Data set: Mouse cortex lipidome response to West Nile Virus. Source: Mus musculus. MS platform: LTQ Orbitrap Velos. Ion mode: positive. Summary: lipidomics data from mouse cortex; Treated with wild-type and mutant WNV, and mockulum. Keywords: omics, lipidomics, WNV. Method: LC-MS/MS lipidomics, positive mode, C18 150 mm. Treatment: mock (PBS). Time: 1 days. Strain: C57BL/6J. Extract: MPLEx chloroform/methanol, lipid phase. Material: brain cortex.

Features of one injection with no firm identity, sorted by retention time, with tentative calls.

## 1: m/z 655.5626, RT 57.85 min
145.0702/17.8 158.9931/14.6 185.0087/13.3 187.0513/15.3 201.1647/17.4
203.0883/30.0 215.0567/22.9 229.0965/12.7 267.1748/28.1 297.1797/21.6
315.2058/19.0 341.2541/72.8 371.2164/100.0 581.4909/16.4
Ion formula C43H75O4+; adduct and structure open. A better scan would help confirm this. Much of the strong signal is not assigned to this ion.

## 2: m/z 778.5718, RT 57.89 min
364.2603/15.4(C18H39NO4P+) 387.3194/45.5 390.2748/3.6 392.3060/100.0 393.3045/3.4
415.4295/5.9(C30H55+) 418.2751/15.1(C28H36NO2+) 637.5809/31.9 735.5270/4.0 760.6903/29.5
Likely the lipid PE 40:4 (C45H82NO8P, [M+H-H2O]+).

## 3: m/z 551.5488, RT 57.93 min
267.2791/18.2(C17H35N2+) 268.2630/79.2(C17H34NO+) 281.2946/22.9(C18H37N2+) 282.2787/100.0(C18H36NO+) 285.2896/21.9(C17H37N2O+)
295.3104/20.9(C19H39N2+) 296.2943/99.2(C19H38NO+) 299.3051/27.1(C18H39N2O+) 309.3258/18.5(C20H41N2+) 310.3100/81.4(C20H40NO+)
313.3209/26.3(C19H41N2O+) 327.3365/20.2(C20H43N2O+)
[M+H]+ of C35H70N2O2; a weak lead is N-[2-(hexadecanoylamino)ethyl]heptadecanamide, CCCCCCCCCCCCCCCCC(=O)NCCNC(=O)CCCCCCCCCCCCCCC or something close to it. Class: Fatty Acyls.
Candidates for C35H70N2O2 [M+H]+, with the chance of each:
- N-[2-(hexadecanoylamino)ethyl]heptadecanamide, CCCCCCCCCCCCCCCCC(=O)NCCNC(=O)CCCCCCCCCCCCCCC (57%)
- N-[3-(hexadecanoylamino)propyl]hexadecanamide, CCCCCCCCCCCCCCCC(=O)NCCCNC(=O)CCCCCCCCCCCCCCC (8%)
- something else (35%)

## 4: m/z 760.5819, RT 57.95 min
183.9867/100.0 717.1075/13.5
Ion formula C42H83NO8P+; adduct and structure open.

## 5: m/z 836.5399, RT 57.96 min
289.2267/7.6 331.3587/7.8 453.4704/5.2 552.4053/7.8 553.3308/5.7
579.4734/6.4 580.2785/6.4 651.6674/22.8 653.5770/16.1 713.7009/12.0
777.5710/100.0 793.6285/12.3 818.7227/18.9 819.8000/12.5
Ion formula probably C46H79NO10P+. A better scan would help confirm this.

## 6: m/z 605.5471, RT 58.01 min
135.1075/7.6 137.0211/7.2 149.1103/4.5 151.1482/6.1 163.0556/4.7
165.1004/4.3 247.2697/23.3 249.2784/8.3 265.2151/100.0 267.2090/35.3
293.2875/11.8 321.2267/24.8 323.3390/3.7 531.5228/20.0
Ion formula C39H73O4+; adduct and structure open. A better scan would help confirm this.

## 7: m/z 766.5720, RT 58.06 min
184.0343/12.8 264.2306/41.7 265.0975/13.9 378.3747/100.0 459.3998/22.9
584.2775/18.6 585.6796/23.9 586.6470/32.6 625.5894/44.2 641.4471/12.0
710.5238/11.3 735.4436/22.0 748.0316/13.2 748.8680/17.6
Ion formula probably C44H81NO7P+.

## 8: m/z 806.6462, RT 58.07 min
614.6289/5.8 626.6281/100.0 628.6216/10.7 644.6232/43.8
Ion formula C48H88NO8+; adduct and structure open. A better scan would help confirm this.

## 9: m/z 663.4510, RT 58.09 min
439.2030/13.8(C26H32O4P+) 495.2650/100.0(C30H40O4P+) 551.3282/66.8(C34H48O4P+) 607.3906/16.8(C38H56O4P+ (C4H8 lost))
[M+H]+ of C42H63O4P, probably Tris(2,4-di-tert-butylphenyl)phosphate, CC(C)(C)c1ccc(OP(=O)(Oc2ccc(C(C)(C)C)cc2C(C)(C)C)Oc2ccc(C(C)(C)C)cc2C(C)(C)C)c(C(C)(C)C)c1.
Candidates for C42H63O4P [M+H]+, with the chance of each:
- Tris(2,4-di-tert-butylphenyl)phosphate, CC(C)(C)c1ccc(OP(=O)(Oc2ccc(C(C)(C)C)cc2C(C)(C)C)Oc2ccc(C(C)(C)C)cc2C(C)(C)C)c(C(C)(C)C)c1 (80%)
- tris(3,5-ditert-butylphenyl) phosphate, CC(C)(C)c1cc(OP(=O)(Oc2cc(C(C)(C)C)cc(C(C)(C)C)c2)Oc2cc(C(C)(C)C)cc(C(C)(C)C)c2)cc(C(C)(C)C)c1 (4%)
- something else (16%)

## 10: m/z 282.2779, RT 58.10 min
95.0856/10.6(C7H11+) 97.1012/15.5(C7H13+) 100.0757/7.0(C5H10NO+) 109.1012/9.1(C8H13+) 111.1169/11.4(C8H15+)
114.0913/11.7(C6H12NO+) 121.1012/8.0(C9H13+) 128.1069/9.0(C7H14NO+) 135.1168/12.9(C10H15+) 149.1324/11.2(C11H17+)
163.1480/6.9 247.2419/37.1(C18H31+ (H2O + NH3 lost)) 265.2524/30.7(C18H33O+ (NH3 lost)) 282.2790/100.0(precursor)
A weak lead: FA 18:1 amide, C18H35NO, [M+H]+.

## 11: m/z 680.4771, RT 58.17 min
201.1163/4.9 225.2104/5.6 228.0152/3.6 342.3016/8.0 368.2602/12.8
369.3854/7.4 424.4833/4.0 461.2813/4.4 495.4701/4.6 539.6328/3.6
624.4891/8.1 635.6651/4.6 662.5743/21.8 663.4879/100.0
Ion formula probably C42H67NO4P+. Another ion of the same compound would help confirm this. Much of the strong signal is not assigned to this ion.

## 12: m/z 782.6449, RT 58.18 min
246.2064/3.0 263.2853/3.0 590.6183/6.5 600.6102/14.3 601.7272/32.7
602.6740/100.0 603.5092/5.1 604.6109/14.4 618.7209/6.2 619.6776/26.9(C43H87O+)
620.6253/61.4(C45H80+•) 723.5848/3.6 764.7609/11.0
Ion formula probably C46H88NO8+. A better scan would help confirm this.

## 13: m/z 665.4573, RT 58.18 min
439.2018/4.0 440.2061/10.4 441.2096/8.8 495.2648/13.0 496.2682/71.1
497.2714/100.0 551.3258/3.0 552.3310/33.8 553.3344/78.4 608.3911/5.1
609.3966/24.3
Ion formula probably C42H64O4P+. The selected precursor is its M+2 isotope peak.

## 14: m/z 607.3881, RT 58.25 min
95.0855/6.4(C7H11+) 97.1011/3.1 109.1010/4.6(C8H13+) 439.2031/23.2(C26H32O4P+) 495.2650/100.0(C30H40O4P+)
551.3280/22.2(C34H48O4P+ (C4H8 lost))
C38H56O4P+; most likely C38H55O4P as [M+H]+. No structure assigned.
Candidates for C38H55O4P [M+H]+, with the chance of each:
- CC(C)(C)c1ccc(OP(=O)(Oc2ccc(C(C)(C)C)cc2C(C)(C)C)Oc2ccc(C(C)(C)C)cc2C(C)(C)C)cc1 (in silico) (15%)
- (2-tert-butylphenyl) bis(2,4-ditert-butylphenyl) phosphate, CC(C)(C)c1ccc(OP(=O)(Oc2ccccc2C(C)(C)C)Oc2ccc(C(C)(C)C)cc2C(C)(C)C)c(C(C)(C)C)c1 (6%)
- something else (79%)

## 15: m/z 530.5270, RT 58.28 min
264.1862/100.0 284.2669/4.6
Ion formula probably C36H68NO+.

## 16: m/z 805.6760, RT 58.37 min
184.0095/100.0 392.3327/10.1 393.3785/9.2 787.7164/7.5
Ion formula probably C45H94N2O7P+. A better scan would help confirm this.

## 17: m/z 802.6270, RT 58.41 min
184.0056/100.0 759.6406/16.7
Ion formula probably C45H89NO8P+. A better scan would help confirm this.

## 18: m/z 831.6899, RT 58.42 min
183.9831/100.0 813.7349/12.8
Ion formula probably C47H96N2O7P+. A better scan would help confirm this. Much of the strong signal is not assigned to this ion.

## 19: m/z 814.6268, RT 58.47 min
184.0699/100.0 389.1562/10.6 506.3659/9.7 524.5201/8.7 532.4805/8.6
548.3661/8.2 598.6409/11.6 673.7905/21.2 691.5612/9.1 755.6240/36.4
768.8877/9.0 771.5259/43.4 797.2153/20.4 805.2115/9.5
Ion formula probably C46H89NO8P+.

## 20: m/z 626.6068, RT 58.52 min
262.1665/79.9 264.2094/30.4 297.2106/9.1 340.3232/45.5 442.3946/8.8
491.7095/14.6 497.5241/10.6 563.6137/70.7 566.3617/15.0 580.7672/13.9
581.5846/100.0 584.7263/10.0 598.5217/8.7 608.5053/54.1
Ion formula probably C39H80NO4+.

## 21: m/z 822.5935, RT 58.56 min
91.0543/3.9 93.0699/3.7 95.0855/7.8(C7H11+) 105.0699/4.1(C8H9+) 109.1011/5.4(C8H13+)
117.0697/3.7 119.0853/3.7 131.0854/5.9(C10H11+) 184.0730/100.0(C5H15NO4P+) 341.3041/17.3(C21H41O3+)
681.5806/44.8(C45H77O4+)
Ion formula probably C47H85NO8P+.

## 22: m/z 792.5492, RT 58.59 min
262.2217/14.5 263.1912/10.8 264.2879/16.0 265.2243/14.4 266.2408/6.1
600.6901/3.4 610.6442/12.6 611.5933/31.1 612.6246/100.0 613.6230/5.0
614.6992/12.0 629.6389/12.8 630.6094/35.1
Ion formula C45H79NO8P+; adduct and structure open. A better scan would help confirm this. Much of the strong signal is not assigned to this ion.

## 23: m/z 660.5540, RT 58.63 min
269.1965/3.5 287.2445/10.0 313.2723/4.9(C19H37O3+) 339.2750/71.3 361.2507/9.6(C26H33O+)
387.2852/3.2 625.5564/18.7 643.5522/100.0(C41H73NO4+•)
Ion formula C41H74NO5+; adduct and structure open. Class: Glycerolipids. A better scan would help confirm this.

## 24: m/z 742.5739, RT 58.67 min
95.0855/8.6(C7H11+) 97.1012/5.6(C7H13+) 109.1011/6.6(C8H13+) 121.1010/5.7(C9H13+) 135.1167/5.4(C10H15+)
292.2995/6.7(C20H38N+) 339.2891/41.4(C21H39O3+) 353.3045/100.0(C22H41O3+) 365.3042/10.2(C23H41O3+) 367.3203/25.8(C23H43O3+)
376.2609/4.1(C19H39NO4P+) 379.3205/4.2(C24H43O3+) 390.2761/15.6(C20H41NO4P+) 404.2919/6.8(C21H43NO4P+)
Ion formula probably C42H81NO7P+.

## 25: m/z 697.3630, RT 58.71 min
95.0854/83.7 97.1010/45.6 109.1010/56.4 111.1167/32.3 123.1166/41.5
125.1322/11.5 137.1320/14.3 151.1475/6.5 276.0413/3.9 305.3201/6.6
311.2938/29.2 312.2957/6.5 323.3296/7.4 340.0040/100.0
By mass alone: 151.1475 C11H19+, 137.1320 C10H17+, 125.1322 C9H17+, 123.1166 C9H15+, 111.1167 C8H15+, 109.1010 C8H13+, 97.1010 C7H13+, 95.0854 C7H11+.

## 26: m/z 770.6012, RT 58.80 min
146.9815/30.6(C2H5NaO4P+) 565.5540/42.6(C37H73O3+) 587.5359/15.4(C37H72NaO3+) 711.5285/100.0(C39H77NaO7P+ (C3H9N lost)) 770.6021/21.5(precursor)
C42H86NNaO7P+; most likely C42H86NO7P as [M+Na]+. No structure assigned. Class: Glycerophospholipids. A better scan would help confirm this.

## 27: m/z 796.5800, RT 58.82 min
95.0854/15.3(C7H11+) 97.1009/9.7(C7H13+) 109.1010/10.9(C8H13+) 119.0853/8.5(C9H11+) 146.9815/48.6
184.0729/31.2(C5H15NO4P+) 203.1789/8.0(C15H23+) 264.2674/11.4(C18H34N+) 265.2718/9.1 369.3352/24.8(C23H45O3+)
591.5708/27.8(C39H75O3+) 613.5515/12.3 655.5648/100.0(C43H75O4+) 737.5423/48.3
Ion formula probably C45H83NO8P+. A better scan would help confirm this.

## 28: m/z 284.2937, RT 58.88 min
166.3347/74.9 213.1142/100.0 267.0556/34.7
Ion formula probably C18H38NO+. A better scan would help confirm this.

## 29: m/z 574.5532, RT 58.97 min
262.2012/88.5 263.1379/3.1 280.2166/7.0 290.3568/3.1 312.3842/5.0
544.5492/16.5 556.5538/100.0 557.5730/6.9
Ion formula C38H72NO2+; adduct and structure open. A better scan would help confirm this. Much of the strong signal is not assigned to this ion.
